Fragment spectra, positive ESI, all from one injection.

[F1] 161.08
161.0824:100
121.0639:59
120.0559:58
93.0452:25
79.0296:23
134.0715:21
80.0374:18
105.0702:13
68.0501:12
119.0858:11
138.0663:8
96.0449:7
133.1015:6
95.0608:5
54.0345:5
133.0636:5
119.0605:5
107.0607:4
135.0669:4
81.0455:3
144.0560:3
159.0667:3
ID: Small ions: 96.0449 C5H6NO+, 95.0608 C5H7N2+, 93.0452 C5H5N2+, 79.0296 C4H3N2+, 68.0501 C4H6N+. Eluted at 10.2 min.

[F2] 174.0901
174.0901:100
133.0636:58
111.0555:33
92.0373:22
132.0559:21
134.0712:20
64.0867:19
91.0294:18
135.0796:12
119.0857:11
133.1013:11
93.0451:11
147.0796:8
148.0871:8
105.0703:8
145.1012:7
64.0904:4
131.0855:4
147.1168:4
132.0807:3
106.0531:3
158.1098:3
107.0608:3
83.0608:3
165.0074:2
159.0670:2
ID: Small ions: 134.0712 C7H8N3+, 132.0559 C7H6N3+, 131.0855 C10H11+, 119.0857 C9H11+, 105.0703 C8H9+. Eluted at 10.3 min.

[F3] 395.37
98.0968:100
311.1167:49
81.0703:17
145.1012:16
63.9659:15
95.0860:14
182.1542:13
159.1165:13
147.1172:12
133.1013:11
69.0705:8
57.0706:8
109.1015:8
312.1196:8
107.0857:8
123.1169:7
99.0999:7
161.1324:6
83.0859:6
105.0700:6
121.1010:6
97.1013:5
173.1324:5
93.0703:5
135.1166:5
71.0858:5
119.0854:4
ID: Small ions: 109.1015 C8H13+, 98.0968 C6H12N+, 95.0860 C7H11+, 81.0703 C6H9+, 69.0705 C5H9+. Eluted at 10.1 min.

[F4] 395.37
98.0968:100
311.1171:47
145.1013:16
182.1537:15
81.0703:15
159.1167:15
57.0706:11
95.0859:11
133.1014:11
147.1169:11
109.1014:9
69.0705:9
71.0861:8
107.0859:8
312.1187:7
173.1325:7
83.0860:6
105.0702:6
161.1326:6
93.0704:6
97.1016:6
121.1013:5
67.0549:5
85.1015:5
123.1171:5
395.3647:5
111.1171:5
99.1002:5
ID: Small ions: 109.1014 C8H13+, 98.0968 C6H12N+, 95.0859 C7H11+, 81.0703 C6H9+, 69.0705 C5H9+. Eluted at 10.2 min.

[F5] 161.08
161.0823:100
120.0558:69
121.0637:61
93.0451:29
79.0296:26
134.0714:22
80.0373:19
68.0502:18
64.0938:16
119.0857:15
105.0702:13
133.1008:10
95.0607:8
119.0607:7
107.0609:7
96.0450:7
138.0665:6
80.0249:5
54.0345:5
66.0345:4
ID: Small ions: 107.0609 C6H7N2+, 96.0450 C5H6NO+, 95.0607 C5H7N2+, 93.0451 C5H5N2+, 79.0296 C4H3N2+. Eluted at 10.2 min.

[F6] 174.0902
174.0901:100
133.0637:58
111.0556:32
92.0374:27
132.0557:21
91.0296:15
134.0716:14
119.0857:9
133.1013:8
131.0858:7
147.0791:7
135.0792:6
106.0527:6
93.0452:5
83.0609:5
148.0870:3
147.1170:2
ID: Small ions: 134.0716 C7H8N3+, 132.0557 C7H6N3+, 131.0858 C10H11+, 119.0857 C9H11+. Eluted at 10.2 min.

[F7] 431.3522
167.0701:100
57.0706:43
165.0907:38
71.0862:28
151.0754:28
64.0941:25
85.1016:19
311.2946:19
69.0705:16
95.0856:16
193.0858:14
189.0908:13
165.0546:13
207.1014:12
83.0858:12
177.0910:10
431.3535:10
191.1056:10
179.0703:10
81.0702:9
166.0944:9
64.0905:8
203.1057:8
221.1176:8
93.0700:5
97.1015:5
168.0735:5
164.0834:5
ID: Small ions: 95.0856 C7H11+, 85.1016 C6H13+, 83.0858 C6H11+, 81.0702 C6H9+, 69.0705 C5H9+. Eluted at 10.2 min.

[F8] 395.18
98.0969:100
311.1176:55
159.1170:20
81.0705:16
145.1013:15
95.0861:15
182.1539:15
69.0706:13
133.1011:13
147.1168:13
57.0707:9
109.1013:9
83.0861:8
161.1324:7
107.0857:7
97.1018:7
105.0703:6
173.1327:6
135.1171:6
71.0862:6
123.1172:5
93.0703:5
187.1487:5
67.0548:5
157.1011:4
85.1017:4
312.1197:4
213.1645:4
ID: Small ions: 109.1013 C8H13+, 98.0969 C6H12N+, 95.0861 C7H11+, 83.0861 C6H11+, 81.0705 C6H9+. Eluted at 10.1 min.

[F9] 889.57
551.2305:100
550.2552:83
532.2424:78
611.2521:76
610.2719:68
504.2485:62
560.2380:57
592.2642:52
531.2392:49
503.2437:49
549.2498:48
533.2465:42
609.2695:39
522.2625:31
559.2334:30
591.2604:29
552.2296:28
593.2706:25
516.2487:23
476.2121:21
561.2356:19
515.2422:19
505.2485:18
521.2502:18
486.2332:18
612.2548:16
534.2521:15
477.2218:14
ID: Not annotated. Eluted at 10.2 min.

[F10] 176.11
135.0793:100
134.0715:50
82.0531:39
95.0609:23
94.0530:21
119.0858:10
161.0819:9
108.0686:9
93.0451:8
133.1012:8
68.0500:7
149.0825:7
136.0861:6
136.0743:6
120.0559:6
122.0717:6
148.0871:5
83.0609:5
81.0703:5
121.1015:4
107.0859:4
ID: No annotation. Eluted at 10.2 min.

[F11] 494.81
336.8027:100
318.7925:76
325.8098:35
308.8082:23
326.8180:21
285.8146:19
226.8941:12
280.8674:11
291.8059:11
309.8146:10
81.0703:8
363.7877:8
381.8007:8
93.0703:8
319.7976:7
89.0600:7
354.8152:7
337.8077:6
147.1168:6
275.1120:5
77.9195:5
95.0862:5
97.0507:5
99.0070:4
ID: Likely inorganic or metal-containing ion. (p = 0.80). Eluted at 10.2 min.

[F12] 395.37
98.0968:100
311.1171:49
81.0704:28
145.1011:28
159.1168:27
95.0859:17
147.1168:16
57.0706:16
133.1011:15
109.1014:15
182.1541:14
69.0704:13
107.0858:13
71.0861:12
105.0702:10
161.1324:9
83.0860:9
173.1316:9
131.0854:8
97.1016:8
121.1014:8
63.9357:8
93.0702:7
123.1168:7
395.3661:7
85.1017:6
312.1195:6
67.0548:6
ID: Small ions: 109.1014 C8H13+, 98.0968 C6H12N+, 95.0859 C7H11+, 81.0704 C6H9+, 69.0704 C5H9+. Eluted at 10.3 min.

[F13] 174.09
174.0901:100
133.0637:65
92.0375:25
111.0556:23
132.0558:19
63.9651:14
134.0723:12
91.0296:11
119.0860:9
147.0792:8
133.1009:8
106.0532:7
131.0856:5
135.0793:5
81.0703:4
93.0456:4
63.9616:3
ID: Small ions: 132.0558 C7H6N3+, 131.0856 C10H11+, 119.0860 C9H11+, 81.0703 C6H9+. Eluted at 10.1 min.

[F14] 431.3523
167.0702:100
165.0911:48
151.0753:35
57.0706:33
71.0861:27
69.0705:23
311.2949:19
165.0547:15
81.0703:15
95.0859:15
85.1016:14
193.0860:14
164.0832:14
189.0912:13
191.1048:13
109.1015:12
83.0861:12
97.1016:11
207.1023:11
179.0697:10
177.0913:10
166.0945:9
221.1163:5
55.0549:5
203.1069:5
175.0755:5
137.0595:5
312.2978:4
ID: Small ions: 109.1015 C8H13+, 95.0859 C7H11+, 85.1016 C6H13+, 81.0703 C6H9+, 71.0861 C5H11+. Eluted at 10.2 min.

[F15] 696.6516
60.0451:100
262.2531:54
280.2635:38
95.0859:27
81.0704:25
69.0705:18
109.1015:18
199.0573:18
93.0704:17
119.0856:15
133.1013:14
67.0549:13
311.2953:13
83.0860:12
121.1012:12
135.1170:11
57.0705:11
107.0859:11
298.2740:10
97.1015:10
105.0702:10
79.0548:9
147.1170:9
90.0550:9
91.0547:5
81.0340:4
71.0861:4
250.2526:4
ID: Small ions: 109.1015 C8H13+, 95.0859 C7H11+, 93.0704 C7H9+, 81.0704 C6H9+, 69.0705 C5H9+. Eluted at 10.2 min.

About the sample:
Species: Euphorbiaceae
Instrument: Q-Exactive Plus
Preparation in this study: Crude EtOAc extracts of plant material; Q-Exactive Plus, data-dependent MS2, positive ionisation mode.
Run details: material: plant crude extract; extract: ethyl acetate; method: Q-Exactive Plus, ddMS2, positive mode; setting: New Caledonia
Study: New Caledonian Euphorbiaceae part1
